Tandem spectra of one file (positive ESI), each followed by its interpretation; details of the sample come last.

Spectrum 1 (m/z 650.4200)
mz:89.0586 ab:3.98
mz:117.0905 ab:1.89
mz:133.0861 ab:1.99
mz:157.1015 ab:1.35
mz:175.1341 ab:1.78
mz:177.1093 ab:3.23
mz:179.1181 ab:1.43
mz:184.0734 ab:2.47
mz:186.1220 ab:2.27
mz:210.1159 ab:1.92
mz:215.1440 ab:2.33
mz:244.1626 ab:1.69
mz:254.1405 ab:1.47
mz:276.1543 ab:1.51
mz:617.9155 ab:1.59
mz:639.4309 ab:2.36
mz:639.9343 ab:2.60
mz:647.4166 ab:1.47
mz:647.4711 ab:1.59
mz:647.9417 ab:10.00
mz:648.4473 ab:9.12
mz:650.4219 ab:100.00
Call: Fragments with one fitting formula: 133.0861 C6H13O3+, 117.0905 C6H13O2+. Possible markers: 133.0861 (polyethylene glycol unit). Elutes at 7.4 min.

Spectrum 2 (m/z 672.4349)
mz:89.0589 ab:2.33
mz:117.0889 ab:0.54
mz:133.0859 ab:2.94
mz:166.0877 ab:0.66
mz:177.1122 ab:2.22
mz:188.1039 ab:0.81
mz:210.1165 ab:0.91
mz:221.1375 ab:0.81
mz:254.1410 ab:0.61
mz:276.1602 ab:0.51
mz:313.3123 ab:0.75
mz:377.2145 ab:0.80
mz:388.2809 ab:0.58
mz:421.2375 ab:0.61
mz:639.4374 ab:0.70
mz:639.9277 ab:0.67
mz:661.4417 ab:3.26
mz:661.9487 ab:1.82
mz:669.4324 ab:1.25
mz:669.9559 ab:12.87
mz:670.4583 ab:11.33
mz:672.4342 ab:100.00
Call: Fragments with one fitting formula: 133.0859 C6H13O3+, 89.0589 C4H9O2+. Possible markers: 133.0859 (polyethylene glycol unit), 89.0589 (polyethylene glycol unit). Elutes at 7.4 min.

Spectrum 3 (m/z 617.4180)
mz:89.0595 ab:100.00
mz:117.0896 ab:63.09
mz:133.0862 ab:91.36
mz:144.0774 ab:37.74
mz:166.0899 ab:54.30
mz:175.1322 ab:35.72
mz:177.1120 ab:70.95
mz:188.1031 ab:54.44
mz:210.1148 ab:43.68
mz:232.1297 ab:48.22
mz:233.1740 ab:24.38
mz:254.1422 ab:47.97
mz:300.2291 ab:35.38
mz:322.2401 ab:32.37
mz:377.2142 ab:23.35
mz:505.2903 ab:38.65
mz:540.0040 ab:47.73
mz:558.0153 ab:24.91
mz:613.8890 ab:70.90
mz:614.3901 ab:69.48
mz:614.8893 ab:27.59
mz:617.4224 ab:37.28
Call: Fragments with one fitting formula: 89.0595 C4H9O2+. Possible markers: 89.0595 (polyethylene glycol unit). Elutes at 7.4 min.

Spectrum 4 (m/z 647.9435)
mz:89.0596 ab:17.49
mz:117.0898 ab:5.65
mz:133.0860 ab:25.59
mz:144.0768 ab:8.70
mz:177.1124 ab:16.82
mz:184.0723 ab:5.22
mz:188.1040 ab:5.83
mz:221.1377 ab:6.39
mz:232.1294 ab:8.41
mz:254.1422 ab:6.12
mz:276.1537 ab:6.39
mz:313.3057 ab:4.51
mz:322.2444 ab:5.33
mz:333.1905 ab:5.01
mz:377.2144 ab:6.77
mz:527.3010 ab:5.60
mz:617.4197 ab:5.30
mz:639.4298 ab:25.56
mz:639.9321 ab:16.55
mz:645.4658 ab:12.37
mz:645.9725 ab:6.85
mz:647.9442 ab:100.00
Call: Fragments with one fitting formula: 133.0860 C6H13O3+, 89.0596 C4H9O2+. Possible markers: 133.0860 (polyethylene glycol unit), 89.0596 (polyethylene glycol unit). Elutes at 7.4 min.

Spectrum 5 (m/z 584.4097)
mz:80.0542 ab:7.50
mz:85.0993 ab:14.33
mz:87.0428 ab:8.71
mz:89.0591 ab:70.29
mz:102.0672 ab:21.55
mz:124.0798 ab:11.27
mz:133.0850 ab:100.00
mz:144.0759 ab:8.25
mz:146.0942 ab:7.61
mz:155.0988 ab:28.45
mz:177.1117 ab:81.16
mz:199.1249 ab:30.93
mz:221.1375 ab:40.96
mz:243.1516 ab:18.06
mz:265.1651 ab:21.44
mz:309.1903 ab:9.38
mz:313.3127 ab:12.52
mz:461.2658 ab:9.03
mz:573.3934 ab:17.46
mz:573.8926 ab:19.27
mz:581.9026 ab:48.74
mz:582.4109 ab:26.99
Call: Fragments with one fitting formula: 144.0759 C5H10N3O2+, 89.0591 C4H9O2+. Possible markers: 89.0591 (polyethylene glycol unit). Elutes at 7.4 min.

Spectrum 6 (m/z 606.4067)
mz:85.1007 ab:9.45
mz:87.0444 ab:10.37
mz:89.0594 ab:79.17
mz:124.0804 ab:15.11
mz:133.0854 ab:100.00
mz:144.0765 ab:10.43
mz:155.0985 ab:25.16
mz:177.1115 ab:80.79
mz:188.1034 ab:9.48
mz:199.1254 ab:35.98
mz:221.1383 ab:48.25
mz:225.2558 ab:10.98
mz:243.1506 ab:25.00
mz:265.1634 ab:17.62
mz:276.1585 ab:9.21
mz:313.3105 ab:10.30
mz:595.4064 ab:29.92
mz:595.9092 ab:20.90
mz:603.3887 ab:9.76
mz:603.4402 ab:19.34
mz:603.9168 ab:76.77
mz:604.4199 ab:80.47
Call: Fragments with one fitting formula: 133.0854 C6H13O3+, 89.0594 C4H9O2+, 87.0444 C4H7O2+, 85.1007 C6H13+. Possible markers: 133.0854 (polyethylene glycol unit), 89.0594 (polyethylene glycol unit). Elutes at 7.4 min.

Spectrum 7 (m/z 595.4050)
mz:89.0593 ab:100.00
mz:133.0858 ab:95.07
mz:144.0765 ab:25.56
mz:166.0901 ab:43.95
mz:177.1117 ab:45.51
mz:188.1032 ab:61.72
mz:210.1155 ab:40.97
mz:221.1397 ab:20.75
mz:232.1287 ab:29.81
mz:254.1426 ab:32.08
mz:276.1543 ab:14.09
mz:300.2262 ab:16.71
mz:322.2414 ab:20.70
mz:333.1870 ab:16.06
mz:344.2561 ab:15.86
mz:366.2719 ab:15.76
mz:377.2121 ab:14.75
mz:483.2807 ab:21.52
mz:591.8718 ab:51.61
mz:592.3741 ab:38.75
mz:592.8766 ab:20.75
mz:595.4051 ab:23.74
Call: Fragments with one fitting formula: 133.0858 C6H13O3+, 89.0593 C4H9O2+. Possible markers: 133.0858 (polyethylene glycol unit), 89.0593 (polyethylene glycol unit). Elutes at 7.4 min.

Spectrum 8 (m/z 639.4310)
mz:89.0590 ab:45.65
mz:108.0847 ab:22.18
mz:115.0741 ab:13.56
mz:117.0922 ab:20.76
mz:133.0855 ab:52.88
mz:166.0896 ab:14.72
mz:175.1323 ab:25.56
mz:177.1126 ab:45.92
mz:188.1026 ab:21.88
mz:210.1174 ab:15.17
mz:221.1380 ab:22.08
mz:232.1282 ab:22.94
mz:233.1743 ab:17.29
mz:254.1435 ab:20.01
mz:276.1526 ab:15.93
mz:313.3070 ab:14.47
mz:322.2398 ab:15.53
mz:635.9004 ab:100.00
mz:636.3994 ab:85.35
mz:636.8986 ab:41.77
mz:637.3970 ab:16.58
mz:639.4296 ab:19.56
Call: Fragments with one fitting formula: 133.0855 C6H13O3+, 89.0590 C4H9O2+. Possible markers: 133.0855 (polyethylene glycol unit), 89.0590 (polyethylene glycol unit). Elutes at 7.4 min.
